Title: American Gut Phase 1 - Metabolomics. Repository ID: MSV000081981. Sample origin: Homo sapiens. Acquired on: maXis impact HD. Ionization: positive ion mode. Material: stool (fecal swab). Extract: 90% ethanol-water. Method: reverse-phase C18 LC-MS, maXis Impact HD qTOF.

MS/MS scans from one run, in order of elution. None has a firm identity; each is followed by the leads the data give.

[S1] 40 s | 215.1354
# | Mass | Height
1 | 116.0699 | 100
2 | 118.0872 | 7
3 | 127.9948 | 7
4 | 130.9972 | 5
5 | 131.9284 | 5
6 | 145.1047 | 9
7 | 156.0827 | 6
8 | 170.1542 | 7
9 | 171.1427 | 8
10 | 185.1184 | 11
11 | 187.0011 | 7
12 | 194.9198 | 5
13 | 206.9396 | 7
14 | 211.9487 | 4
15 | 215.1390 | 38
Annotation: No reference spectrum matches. No confident formula. Fragments with one fitting formula: 170.1542 C10H20NO+.

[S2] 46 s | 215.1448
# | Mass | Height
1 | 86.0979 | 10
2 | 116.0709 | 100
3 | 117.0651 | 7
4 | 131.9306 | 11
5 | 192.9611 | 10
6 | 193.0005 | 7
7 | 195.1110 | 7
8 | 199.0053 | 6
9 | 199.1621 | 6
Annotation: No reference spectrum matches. No confident formula.

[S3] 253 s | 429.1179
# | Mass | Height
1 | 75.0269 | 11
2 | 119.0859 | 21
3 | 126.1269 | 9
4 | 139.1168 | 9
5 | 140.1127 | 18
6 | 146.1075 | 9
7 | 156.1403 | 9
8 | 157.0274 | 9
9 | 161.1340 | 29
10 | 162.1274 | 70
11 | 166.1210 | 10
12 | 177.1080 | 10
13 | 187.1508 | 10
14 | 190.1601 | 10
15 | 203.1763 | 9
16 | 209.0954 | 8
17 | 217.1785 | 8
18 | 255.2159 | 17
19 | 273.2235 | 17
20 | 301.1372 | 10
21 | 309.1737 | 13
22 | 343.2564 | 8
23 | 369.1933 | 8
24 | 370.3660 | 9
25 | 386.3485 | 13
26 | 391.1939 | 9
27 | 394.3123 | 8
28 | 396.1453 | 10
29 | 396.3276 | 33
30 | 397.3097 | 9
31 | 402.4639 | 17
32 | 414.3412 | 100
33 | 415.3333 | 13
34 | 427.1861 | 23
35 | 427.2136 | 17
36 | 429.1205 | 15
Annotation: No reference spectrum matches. No confident formula. Fragments with one fitting formula: 162.1274 C11H16N+, 126.1269 C8H16N+, 119.0859 C9H11+.

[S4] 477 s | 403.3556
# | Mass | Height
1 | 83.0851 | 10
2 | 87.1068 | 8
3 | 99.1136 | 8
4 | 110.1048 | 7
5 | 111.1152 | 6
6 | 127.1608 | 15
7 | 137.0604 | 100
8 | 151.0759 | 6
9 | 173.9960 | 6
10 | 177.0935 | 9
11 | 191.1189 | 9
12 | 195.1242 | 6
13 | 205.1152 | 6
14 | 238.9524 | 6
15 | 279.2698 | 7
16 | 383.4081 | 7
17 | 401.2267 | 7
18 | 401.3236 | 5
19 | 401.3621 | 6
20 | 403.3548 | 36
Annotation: [M+H]+ of C27H46O2; a weak lead is delta-Tocopherol, Cc1cc(O)cc2c1OC(C)(CCCC(C)CCCC(C)CCCC(C)C)CC2 or something close to it.
Chance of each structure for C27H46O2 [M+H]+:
- 39% delta-Tocopherol, Cc1cc(O)cc2c1OC(C)(CCCC(C)CCCC(C)CCCC(C)C)CC2
- 16% Cc1c(O)ccc2c1CCC(C)(CCCC(C)CCCC(C)CCCC(C)C)O2
- 9% Cc1cc2c(cc1O)CCC(C)(CCCC(C)CCCC(C)CCCC(C)C)O2
- 4% 2-hexadecyl-2,8-dimethyl-3,4-dihydrochromen-6-ol, CCCCCCCCCCCCCCCCC1(C)CCc2cc(O)cc(C)c2O1
- 32% not listed
Annotated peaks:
- 403.3548 precursor
- 151.0759 C9H11O2+
- 137.0604 C8H9O2+
- 83.0851 C6H11+

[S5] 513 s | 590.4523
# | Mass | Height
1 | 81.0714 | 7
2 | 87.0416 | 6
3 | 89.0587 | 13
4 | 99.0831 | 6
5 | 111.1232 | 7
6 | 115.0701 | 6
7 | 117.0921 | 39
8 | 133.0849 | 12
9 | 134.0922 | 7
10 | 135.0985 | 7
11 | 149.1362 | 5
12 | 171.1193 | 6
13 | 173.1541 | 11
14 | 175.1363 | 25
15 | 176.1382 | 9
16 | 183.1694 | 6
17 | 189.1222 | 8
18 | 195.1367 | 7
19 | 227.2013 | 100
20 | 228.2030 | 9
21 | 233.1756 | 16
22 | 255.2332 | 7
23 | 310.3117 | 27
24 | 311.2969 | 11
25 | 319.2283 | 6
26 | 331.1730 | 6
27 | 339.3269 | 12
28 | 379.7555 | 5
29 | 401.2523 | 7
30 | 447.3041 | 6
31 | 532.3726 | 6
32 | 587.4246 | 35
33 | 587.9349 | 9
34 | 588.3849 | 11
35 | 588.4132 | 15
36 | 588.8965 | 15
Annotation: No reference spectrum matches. No confident formula. Fragments with one fitting formula: 173.1541 C10H21O2+, 89.0587 C4H9O2+.

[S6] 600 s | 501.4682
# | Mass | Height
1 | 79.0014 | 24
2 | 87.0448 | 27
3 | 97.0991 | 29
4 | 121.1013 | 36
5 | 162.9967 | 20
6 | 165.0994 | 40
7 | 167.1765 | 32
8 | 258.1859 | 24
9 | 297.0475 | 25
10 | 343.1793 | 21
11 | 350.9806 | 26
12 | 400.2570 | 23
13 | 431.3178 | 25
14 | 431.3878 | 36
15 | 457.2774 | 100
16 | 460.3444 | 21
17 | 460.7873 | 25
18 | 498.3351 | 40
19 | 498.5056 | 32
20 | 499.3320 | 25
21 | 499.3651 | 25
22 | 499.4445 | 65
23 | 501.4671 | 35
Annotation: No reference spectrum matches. No confident formula. Fragments with one fitting formula: 121.1013 C9H13+, 87.0448 C4H7O2+.
